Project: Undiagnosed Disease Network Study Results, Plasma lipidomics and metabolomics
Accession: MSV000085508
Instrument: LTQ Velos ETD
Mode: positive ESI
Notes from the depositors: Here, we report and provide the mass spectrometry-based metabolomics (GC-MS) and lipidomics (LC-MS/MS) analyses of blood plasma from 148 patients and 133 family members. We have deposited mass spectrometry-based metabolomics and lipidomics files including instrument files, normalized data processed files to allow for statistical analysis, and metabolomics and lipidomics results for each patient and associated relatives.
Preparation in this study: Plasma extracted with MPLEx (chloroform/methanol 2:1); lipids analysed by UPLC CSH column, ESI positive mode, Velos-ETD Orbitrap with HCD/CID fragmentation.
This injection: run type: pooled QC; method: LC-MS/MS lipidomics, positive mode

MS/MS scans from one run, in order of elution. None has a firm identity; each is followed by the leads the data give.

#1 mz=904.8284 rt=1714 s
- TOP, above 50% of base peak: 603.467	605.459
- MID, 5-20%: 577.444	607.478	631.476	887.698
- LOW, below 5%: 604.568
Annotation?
Ion formula C57H110NO6+; adduct and structure open. This scan alone may not settle the call. Some main peaks are unassigned, so the spectrum may be mixed.

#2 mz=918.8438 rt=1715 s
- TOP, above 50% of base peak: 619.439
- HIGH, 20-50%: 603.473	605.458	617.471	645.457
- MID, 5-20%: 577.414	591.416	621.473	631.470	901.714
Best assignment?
Best ion formula, uncertain: C58H112NO6+. This scan alone may not settle the call. Some main peaks are unassigned, so the spectrum may be mixed.

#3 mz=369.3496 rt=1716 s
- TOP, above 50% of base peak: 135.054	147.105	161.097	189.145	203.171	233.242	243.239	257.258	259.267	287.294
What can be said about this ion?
Ion formula C27H45+; adduct and structure open. This scan alone may not settle the call. Some main peaks are unassigned, so the spectrum may be mixed.
